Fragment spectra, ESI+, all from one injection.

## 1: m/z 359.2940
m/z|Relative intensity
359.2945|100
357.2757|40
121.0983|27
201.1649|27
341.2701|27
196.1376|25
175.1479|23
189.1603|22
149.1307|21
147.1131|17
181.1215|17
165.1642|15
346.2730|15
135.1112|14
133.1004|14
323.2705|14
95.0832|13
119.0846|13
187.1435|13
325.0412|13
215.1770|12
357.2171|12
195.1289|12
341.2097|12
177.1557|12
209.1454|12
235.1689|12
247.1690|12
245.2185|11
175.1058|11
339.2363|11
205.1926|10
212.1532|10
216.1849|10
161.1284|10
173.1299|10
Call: Composition C24H39O2+; not identified further. Elutes at 4.9 min.

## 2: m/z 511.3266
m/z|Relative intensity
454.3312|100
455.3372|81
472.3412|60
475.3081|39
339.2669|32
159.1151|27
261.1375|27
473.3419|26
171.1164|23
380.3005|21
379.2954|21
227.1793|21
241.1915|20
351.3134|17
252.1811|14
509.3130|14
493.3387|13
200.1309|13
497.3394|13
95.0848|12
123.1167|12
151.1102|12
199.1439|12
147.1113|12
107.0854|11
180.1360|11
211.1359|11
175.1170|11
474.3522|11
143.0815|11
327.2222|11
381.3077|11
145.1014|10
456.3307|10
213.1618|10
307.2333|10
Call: Low-mass fragments fit 171.1164 C13H15+, 147.1113 C6H15N2O2+, 145.1014 C11H13+, 123.1167 C9H15+, 107.0854 C8H11+, 95.0848 C7H11+. Elutes at 5.0 min.

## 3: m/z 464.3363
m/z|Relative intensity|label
428.3157|100|C27H42NO3+ (loss of 2 H2O)
429.3153|35|
446.3264|32|C27H44NO4+ (loss of H2O)
339.2676|21|C24H35O+
187.1480|13|C14H19+
391.1406|11|
321.2570|10|C24H33+
131.0853|8|C10H11+
172.0969|7|C8H14NO3+
201.1618|7|C15H21+
119.0831|7|
171.1165|7|C13H15+
147.1167|6|C11H15+
340.2754|6|
213.1613|6|C16H21+
211.1471|6|C16H19+
159.1160|5|C12H15+
149.1327|5|C11H17+
133.1011|5|C10H13+
107.0838|5|C8H11+
395.1415|5|
444.3098|5|
217.1958|5|
105.0697|4|C8H9+
173.1282|4|
229.1596|4|
409.1677|4|
257.1950|4|
189.1633|4|
347.1941|4|
90.0550|4|
143.0842|4|
151.1099|4|
325.2065|4|
145.1013|4|
430.3220|4|
Call: [M+H]+ of C27H45NO5; probably Ala-DCA, CC(NC(=O)CCC(C)C1CCC2C3CCC4CC(O)CCC4(C)C3CC(O)C12C)C(=O)O or a near isomer. Class: Steroids and steroid derivatives. Confidence 0.70. Elutes at 5.1 min.
Structure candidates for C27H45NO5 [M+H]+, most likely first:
  Ala-DCA, CC(NC(=O)CCC(C)C1CCC2C3CCC4CC(O)CCC4(C)C3CC(O)C12C)C(=O)O (0.15)
  CC(CCC(=O)N(C)CC(=O)O)C1CCC2C3CCC4CC(O)CCC4(C)C3CC(O)C12C (0.10)
  something else (0.75)

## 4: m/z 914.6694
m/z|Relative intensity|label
395.2931|100|C27H39O2+
466.3470|62|
471.3081|36|C29H43O5+
377.2823|25|C27H37O+
431.3124|23|C27H43O4+
396.2995|21|
437.1924|16|C26H29O6+
413.3058|16|
467.3596|15|
393.2675|10|
432.3152|10|
469.2818|8|
169.1048|8|
464.3335|8|C27H46NO5+
397.3098|7|C27H41O2+
287.1966|7|C19H27O2+
413.2548|6|
472.3195|6|C32H42NO2+
197.1322|6|C15H17+
747.7689|6|
914.6707|6|C54H92NO10+ precursor
385.3089|5|C26H41O2+
183.1158|5|C14H15+
235.1626|5|
185.1305|5|C14H17+
251.1818|5|C12H27O5+
173.1436|5|
394.2799|5|C19H40NO7+
433.2986|5|
465.3302|5|C31H45O3+
414.3080|4|
229.1680|4|
386.4150|4|
468.3488|4|
79.0514|4|
378.2736|4|
Call: Ion C54H92NO10+, likely [2M+NH4]+ of C27H44O5; structure open. This ion alone may not settle the call. Confidence 0.73. Elutes at 5.2 min.

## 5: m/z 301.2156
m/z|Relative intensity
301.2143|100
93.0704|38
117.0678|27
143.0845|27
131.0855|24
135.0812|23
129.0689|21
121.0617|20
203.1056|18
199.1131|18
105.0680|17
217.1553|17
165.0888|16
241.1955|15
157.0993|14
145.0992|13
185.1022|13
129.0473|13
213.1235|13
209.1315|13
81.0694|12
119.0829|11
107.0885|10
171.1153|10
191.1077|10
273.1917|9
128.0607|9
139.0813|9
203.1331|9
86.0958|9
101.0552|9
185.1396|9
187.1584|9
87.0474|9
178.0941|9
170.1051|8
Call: Low-mass fragments fit 143.0845 C11H11+, 131.0855 C10H11+, 129.0689 C10H9+, 93.0704 C7H9+, 86.0958 C5H12N+, 81.0694 C6H9+. Elutes at 5.3 min.

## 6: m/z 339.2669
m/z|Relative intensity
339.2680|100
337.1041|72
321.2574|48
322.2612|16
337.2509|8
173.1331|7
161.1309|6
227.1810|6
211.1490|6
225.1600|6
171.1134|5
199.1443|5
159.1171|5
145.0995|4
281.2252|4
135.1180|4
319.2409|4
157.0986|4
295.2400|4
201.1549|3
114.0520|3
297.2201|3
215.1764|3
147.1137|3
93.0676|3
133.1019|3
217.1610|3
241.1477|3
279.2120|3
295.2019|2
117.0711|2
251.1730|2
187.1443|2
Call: Ion formula probably C24H35O+. A better scan would help confirm this. Elutes at 5.5 min.

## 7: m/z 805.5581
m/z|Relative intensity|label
413.2656|100|
415.2810|42|
414.2685|27|
357.2787|13|C24H37O2+
416.2841|9|
433.2901|8|
608.4186|5|
607.4073|3|
Call: [M+Na]+ of C48H78O8; a weak lead is CC(CCC(=O)O)C1CCC2C3C(O)CC4CC(OC(=O)CCC(C)C5CCC6C7C(O)CC8CC(O)CCC8(C)C7CC(O)C56C)CCC4(C)C3CCC12C or something close to it. This ion alone may not settle the call. Confidence 0.51. Elutes at 5.5 min.

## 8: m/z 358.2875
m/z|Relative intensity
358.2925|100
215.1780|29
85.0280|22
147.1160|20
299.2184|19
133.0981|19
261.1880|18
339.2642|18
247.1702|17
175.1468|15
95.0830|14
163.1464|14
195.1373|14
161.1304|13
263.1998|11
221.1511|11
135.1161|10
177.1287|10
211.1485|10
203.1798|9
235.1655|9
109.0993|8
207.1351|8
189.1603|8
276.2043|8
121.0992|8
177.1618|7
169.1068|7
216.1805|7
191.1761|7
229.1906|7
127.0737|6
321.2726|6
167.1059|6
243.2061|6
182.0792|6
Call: Low-mass fragments fit 147.1160 C11H15+, 135.1161 C10H15+, 85.0280 C4H5O2+. Elutes at 5.6 min.

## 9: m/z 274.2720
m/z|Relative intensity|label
274.2741|100|C16H36NO2+ precursor
256.2611|73|C16H34NO+ (loss of H2O)
226.2522|25|C15H32N+ (loss of CH4O2)
257.2666|11|
238.2497|11|C16H32N+ (loss of 2 H2O)
85.1046|7|
218.8756|6|
98.0669|6|
252.8858|6|
190.1577|5|
93.0652|5|
109.1017|5|C8H13+
135.1143|5|
240.9542|5|
79.0552|4|
95.0713|4|
96.0884|4|
123.1173|4|C9H15+
147.1151|4|
255.2160|4|
227.2377|4|
234.9825|4|
214.1750|3|
Call: Ion formula probably C16H36NO2+. Confidence 0.80. Elutes at 5.8 min.

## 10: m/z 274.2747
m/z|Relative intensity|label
256.2604|100|C16H34NO+ (loss of H2O)
274.2710|70|C16H36NO2+ precursor
257.2635|23|
238.2527|16|C16H32N+ (loss of 2 H2O)
117.0681|15|
226.2517|14|C15H32N+ (loss of CH4O2)
81.0685|8|C6H9+
221.2171|8|
248.2028|7|
241.2061|6|
173.0835|5|
135.1087|5|
243.2360|5|
272.2974|5|
159.1139|4|
Call: Ion C16H36NO2+, likely [M+H]+ of C16H35NO2; structure open. Confidence 0.78. Elutes at 5.8 min.

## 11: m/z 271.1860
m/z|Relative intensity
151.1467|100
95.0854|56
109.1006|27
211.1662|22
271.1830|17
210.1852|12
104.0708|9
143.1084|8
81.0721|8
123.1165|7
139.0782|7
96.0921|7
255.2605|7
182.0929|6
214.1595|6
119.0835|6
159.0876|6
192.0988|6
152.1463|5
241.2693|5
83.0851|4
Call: No annotation. Elutes at 5.8 min.

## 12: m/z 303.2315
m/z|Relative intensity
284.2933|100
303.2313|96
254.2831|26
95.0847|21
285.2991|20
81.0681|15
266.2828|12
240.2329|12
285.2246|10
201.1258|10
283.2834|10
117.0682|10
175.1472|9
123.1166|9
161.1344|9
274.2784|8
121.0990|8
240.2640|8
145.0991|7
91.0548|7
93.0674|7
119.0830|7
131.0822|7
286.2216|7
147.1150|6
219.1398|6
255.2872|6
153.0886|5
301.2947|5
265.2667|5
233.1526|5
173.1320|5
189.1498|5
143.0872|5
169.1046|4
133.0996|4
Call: Composition C20H31O2+; not identified further. Elutes at 6.0 min.

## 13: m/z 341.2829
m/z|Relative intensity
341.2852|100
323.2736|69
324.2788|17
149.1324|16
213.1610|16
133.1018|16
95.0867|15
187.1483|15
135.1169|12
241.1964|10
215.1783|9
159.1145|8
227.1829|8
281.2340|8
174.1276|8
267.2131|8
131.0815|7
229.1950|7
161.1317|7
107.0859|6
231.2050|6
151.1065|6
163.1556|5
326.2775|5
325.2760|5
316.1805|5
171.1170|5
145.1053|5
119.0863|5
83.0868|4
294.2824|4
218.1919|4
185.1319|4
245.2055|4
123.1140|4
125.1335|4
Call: Tentative formulas, best first: C24H37O+ (score 0.95, explains 56%). If C24H37O+: main product ions: 323.2736 C24H35+, 229.1950 C17H25+, 215.1783 C16H23+, 213.1610 C16H21+, 187.1483 C14H19+, 185.1319 C14H17+, 171.1170 C13H15+, 161.1317 C12H17+, 149.1324 C11H17+, 135.1169 C10H15+, 107.0859 C8H11+. Elutes at 6.3 min.

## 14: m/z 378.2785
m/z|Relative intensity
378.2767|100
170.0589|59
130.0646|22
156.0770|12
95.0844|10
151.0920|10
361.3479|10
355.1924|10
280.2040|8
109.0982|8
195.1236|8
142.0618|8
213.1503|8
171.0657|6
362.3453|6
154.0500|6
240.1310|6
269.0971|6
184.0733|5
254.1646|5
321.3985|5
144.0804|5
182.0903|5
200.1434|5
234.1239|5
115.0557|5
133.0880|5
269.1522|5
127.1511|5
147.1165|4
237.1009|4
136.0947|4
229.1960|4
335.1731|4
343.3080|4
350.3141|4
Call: Low-mass fragments fit 147.1165 C11H15+, 144.0804 C10H10N+, 136.0947 C5H14NO3+, 130.0646 C9H8N+. Elutes at 7.7 min.

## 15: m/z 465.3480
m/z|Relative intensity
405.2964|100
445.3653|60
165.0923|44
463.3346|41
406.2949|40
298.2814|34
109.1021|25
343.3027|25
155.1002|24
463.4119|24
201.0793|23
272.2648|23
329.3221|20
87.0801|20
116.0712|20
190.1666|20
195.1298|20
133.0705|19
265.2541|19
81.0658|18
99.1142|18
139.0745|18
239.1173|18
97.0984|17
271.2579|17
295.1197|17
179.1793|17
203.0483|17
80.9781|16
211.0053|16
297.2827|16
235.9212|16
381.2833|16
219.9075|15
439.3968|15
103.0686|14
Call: Low-mass fragments fit 116.0712 C5H10NO2+. Elutes at 7.8 min.

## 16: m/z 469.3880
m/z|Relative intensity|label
187.1323|100|C10H19O3+
169.1216|33|C10H17O2+
123.1175|15|
188.1356|12|
289.2932|6|
173.1177|6|
467.3270|5|
151.1140|5|
185.1169|4|C10H17O3+
466.5410|4|
95.0843|4|C7H11+
466.3274|4|
121.1003|4|C9H13+
467.5423|4|
467.2753|3|
Call: Ion formula probably C28H53O5+. Confidence 0.65. Elutes at 7.9 min.

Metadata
Source: Homo sapiens
Instrument: maXis
Study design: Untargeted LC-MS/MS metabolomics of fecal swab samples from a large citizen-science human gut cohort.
Material: feces
Extract: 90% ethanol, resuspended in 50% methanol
Clinical group: unhealthy (not otherwise specified)
Data set: AmericanGut3K dataset
Tags: Fecal
MassIVE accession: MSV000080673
